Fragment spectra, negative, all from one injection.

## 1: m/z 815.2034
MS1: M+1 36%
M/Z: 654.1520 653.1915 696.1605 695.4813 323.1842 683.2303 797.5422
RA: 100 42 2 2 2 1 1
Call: Composition C38H39O20-; not identified further. A better scan would help confirm this. Some main peaks are unassigned, so the spectrum may be mixed. Observed at 2723 s. Collision energy 35.

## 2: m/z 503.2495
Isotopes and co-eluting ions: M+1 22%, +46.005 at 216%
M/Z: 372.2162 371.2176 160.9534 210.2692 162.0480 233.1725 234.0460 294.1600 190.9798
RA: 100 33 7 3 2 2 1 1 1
annotation: [C19H32O7-•] - - - - - - - -
Call: Likely formula C24H40O11 ([M-H]-, ion C24H39O11-). Another ion of the same compound would help confirm this. Observed at 2705 s. Collision energy 35.

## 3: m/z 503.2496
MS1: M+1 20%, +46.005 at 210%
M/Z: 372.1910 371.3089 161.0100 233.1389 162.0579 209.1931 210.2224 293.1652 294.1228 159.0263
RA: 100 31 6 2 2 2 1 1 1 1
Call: Ion formula probably C24H39O11-. Another ion of the same compound would help confirm this. Observed at 2703 s. Collision energy 35.

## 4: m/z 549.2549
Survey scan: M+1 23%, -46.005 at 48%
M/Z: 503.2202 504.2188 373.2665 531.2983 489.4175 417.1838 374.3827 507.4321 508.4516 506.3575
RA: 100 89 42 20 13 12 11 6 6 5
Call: Ion formula probably C25H41O13-. A better scan would help confirm this. Some main peaks are unassigned, so the spectrum may be mixed. Observed at 2701 s. Collision energy 35.

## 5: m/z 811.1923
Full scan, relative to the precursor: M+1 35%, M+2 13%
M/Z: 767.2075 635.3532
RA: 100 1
annotation: [C34H39O20- (loss of CO2)] -
Call: Ion formula probably C35H39O22-. Observed at 2715 s. Collision energy 35.

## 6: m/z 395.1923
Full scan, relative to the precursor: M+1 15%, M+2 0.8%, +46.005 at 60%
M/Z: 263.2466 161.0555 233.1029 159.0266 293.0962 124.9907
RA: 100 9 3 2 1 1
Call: Ion formula probably C17H31O10-. Another ion of the same compound would help confirm this. Some main peaks are unassigned, so the spectrum may be mixed. Observed at 2719 s. Collision energy 35.

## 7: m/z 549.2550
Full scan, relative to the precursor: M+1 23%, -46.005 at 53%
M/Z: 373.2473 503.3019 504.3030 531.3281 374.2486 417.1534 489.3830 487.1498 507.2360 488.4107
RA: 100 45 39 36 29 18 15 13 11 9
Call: Ion formula probably C25H41O13-. A better scan would help confirm this. Some main peaks are unassigned, so the spectrum may be mixed. Observed at 2700 s. Collision energy 35.

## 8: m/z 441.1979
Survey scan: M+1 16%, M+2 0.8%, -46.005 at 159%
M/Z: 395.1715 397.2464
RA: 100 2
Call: Ion formula probably C18H33O12-. A better scan would help confirm this. Some main peaks are unassigned, so the spectrum may be mixed. Observed at 2723 s. Collision energy 35.

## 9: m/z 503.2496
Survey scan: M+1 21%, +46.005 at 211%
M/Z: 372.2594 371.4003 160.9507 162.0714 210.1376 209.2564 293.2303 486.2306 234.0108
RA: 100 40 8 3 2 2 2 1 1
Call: Ion formula probably C24H39O11-. Another ion of the same compound would help confirm this. Some main peaks are unassigned, so the spectrum may be mixed. Observed at 2702 s. Collision energy 35.

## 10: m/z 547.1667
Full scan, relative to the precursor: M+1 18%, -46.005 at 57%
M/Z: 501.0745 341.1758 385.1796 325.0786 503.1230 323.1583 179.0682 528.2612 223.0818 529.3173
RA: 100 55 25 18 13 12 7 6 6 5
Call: Ion formula probably C23H31O15-. A better scan would help confirm this. Some main peaks are unassigned, so the spectrum may be mixed. Observed at 2724 s. Collision energy 35.

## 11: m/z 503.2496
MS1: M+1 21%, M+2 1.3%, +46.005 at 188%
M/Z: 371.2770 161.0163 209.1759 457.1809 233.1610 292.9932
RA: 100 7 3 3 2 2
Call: Ion formula probably C24H39O11-. Another ion of the same compound would help confirm this. Observed at 2699 s. Collision energy 35.

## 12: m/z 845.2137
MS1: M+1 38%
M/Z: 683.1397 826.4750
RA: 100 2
annotation: [C36H27O14- (loss of C3H14O7)] -
Call: Ion formula probably C39H41O21-. A better scan would help confirm this. Observed at 2716 s. Collision energy 35.

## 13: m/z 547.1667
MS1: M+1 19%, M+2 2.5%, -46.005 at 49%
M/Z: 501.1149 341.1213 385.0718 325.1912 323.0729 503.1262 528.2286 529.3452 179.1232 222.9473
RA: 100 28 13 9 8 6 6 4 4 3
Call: Ion formula probably C23H31O15-. A better scan would help confirm this. Some main peaks are unassigned, so the spectrum may be mixed. Observed at 2727 s. Collision energy 35.

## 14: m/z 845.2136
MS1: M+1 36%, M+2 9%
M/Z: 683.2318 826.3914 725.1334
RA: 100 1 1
annotation: [C35H39O14- (loss of C4H2O7)] - -
Call: Ion formula probably C39H41O21-. A better scan would help confirm this. Observed at 2718 s. Collision energy 35.

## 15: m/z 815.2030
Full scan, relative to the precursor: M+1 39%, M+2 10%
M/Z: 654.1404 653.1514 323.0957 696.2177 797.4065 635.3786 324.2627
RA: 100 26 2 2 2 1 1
annotation: [C35H26O13-•] [C32H29O15- (loss of C6H10O5)] - - - - -
Call: Composition C38H39O20-; not identified further. A better scan would help confirm this. Observed at 2725 s. Collision energy 35.

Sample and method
Listed for the study as a whole: Petroselinum crispum, blank sample
MS platform: LTQ-FT (Thermo Fisher Scientific)
Sample: cultivar: Paramount; tissue: shoot; organism: Petroselinum crispum; treatment: greenhouse grown, 15N labeled
Data set: LC-MS analysis of parsley
Repository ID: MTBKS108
